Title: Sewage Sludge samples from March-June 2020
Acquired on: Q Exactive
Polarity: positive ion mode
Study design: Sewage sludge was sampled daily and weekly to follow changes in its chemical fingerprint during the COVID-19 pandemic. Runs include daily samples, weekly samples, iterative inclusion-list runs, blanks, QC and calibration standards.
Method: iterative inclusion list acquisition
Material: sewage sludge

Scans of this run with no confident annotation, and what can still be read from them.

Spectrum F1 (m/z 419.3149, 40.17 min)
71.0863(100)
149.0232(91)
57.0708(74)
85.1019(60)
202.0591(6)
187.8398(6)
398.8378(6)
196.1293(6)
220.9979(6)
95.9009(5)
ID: Fragments with one fitting formula: 85.1019 C6H13+, 71.0863 C5H11+.

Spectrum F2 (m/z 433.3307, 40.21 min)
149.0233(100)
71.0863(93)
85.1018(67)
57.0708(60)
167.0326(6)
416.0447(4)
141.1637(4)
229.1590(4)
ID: Likely formula C27H44O4 ([M+H]+, ion C27H45O4+). Class: Benzene and substituted derivatives. Confidence 0.92.
Candidates for C27H44O4 [M+H]+, with the chance of each: CC(C)CCCCCCCOC(=O)c1ccccc1C(=O)OCCCCCCC(C)C: 14%; 2-O-decyl 1-O-nonyl benzene-1,2-dicarboxylate, CCCCCCCCCCOC(=O)c1ccccc1C(=O)OCCCCCCCCC: 9%; something else: 77%

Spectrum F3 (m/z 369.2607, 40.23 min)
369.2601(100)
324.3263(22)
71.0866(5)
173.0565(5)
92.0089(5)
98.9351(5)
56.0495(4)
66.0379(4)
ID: Fragments with one fitting formula: 56.0495 C3H6N+.

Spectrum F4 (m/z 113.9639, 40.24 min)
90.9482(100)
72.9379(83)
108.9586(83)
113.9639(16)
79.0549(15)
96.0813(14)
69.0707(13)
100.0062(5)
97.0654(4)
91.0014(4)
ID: Probably not a sample metabolite as such: iron adduct ion, FeC2H4NO+. Confidence 0.97.

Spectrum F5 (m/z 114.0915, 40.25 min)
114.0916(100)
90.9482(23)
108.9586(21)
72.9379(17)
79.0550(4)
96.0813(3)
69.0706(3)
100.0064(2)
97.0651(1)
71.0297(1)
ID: Precursor loses H2O to 96.0813, H2O + NH3 to 79.0550, CH3NO to 69.0706. Tentative composition C6H12NO+.

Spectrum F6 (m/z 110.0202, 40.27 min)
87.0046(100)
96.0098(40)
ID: Probably not a sample metabolite as such: magnesium adduct ion, MgC2H4N3O+. Confidence 0.92.

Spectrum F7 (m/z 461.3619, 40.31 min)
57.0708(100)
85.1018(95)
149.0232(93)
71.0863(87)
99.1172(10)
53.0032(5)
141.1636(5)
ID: Fragment formulas: 85.1018 C6H13+, 57.0708 C4H9+. Tentatively CC(C)CCCCCCCCOC(=O)c1ccccc1C(=O)OCCCCCCCC(C)C or a related isomer (C29H48O4, [M+H]+). Class: Benzene and substituted derivatives. Confidence 0.51.
Candidates for C29H48O4 [M+H]+, with the chance of each: CC(C)CCCCCCCCOC(=O)c1ccccc1C(=O)OCCCCCCCC(C)C: 16%; 1-O-decyl 2-O-undecyl benzene-1,2-dicarboxylate, CCCCCCCCCCCOC(=O)c1ccccc1C(=O)OCCCCCCCCCC: 8%; CC(C)CCCCCCCCCCOC(=O)c1ccccc1C(=O)OCCCCCC(C)C: 5%; 1-O-decyl 2-O-(9-methyldecyl) benzene-1,2-dicarboxylate, CCCCCCCCCCOC(=O)c1ccccc1C(=O)OCCCCCCCCC(C)C: 4%; 2-O-(8-methylnonyl) 1-O-undecyl benzene-1,2-dicarboxylate, CCCCCCCCCCCOC(=O)c1ccccc1C(=O)OCCCCCCCC(C)C: 3%; something else: 64%

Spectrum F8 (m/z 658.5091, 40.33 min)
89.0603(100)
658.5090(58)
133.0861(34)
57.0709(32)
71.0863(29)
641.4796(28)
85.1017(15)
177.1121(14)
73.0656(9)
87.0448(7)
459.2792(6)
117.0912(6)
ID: Tentatively C13-Alcohol-10-ethoxylate, CCCCCCCCCCCCCOCCOCCOCCOCCOCCOCCOCCOCCOCCOCCO or a related isomer (C33H68O11, [M+NH4]+). Class: Organooxygen compounds. Confidence 0.52.
Candidates for C33H68O11 [M+NH4]+, with the chance of each: C13-Alcohol-10-ethoxylate, CCCCCCCCCCCCCOCCOCCOCCOCCOCCOCCOCCOCCOCCOCCO: 38%; CC(C)CCCCCCCCCCOCCOCCOCCOCCOCCOCCOCCOCCOCCOCCO: 4%; something else: 58%

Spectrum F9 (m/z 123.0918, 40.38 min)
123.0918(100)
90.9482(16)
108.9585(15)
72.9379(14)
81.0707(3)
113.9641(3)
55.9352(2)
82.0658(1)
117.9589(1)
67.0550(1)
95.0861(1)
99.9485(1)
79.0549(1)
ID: Tentative composition C7H11N2+. This spectrum alone may not be enough to confirm it.

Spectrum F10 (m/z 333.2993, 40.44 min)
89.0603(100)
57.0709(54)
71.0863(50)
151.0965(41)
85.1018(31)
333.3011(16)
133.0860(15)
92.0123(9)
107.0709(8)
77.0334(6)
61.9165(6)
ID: Tentatively 2-[2-(2-tridecoxyethoxy)ethoxy]ethanol, CCCCCCCCCCCCCOCCOCCOCCO or a related isomer (C19H40O4, [M+H]+). Class: Organooxygen compounds. Confidence 0.64.
Candidates for C19H40O4 [M+H]+, with the chance of each: 2-[2-(2-tridecoxyethoxy)ethoxy]ethanol, CCCCCCCCCCCCCOCCOCCOCCO: 64%; 2-[2-[2-(11-methyldodecoxy)ethoxy]ethoxy]ethanol, CC(C)CCCCCCCCCCOCCOCCOCCO: 4%; something else: 32%

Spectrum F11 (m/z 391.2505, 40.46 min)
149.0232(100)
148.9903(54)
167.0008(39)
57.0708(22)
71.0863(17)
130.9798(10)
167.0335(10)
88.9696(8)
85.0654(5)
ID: Tentative composition C20H39O5S+. This ion alone may not settle the call. Confidence 0.68.

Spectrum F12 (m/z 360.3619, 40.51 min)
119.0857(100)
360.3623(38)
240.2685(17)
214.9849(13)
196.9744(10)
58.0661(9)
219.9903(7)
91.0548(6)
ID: Peaks explained: 240.2685 C16H34N+, 119.0857 C9H11+, 58.0661 C3H8N+. Tentatively (4-ethylphenyl)methyl-dimethyl-tetradecylazanium, CCCCCCCCCCCCCC[N+](C)(C)Cc1ccc(CC)cc1 or a related isomer (C25H46N, [M]+). Class: Benzene and substituted derivatives. Confidence 0.59.
Candidates for C25H46N [M]+, with the chance of each: (4-ethylphenyl)methyl-dimethyl-tetradecylazanium, CCCCCCCCCCCCCC[N+](C)(C)Cc1ccc(CC)cc1: 59%; something else: 41%

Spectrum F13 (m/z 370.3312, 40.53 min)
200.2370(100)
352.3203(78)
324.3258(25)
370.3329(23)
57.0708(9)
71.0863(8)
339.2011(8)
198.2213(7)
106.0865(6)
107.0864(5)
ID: Peaks explained: 200.2370 C13H30N+, 57.0708 C4H9+. Likely formula C22H43NO3 ([M+H]+, ion C22H44NO3+).

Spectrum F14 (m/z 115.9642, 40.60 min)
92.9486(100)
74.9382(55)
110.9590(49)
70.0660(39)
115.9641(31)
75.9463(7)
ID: Likely inorganic or metal-containing ion. Confidence 0.80.

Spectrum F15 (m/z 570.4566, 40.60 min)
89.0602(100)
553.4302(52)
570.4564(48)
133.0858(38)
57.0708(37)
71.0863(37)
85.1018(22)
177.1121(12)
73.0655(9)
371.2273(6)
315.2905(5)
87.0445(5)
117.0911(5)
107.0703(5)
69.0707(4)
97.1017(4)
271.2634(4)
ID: Likely formula C29H60O9 ([M+NH4]+, ion C29H64NO9+). Class: Organooxygen compounds. Confidence 0.96.
Candidates for C29H60O9 [M+NH4]+, with the chance of each: CCCCCCCCCCCCCOCCOCCOCCOCCOCCOCCOCCOCCO: 22%; CCCCCCCCCCCC(C)OCCOCCOCCOCCOCCOCCOCCOCCO: 15%; something else: 63%

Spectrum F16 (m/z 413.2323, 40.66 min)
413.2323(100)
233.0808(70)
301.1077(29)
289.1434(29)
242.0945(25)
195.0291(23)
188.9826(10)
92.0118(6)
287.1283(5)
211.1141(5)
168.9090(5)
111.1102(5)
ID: Tentative composition C20H38NaO5S+. This scan alone may not settle the call.
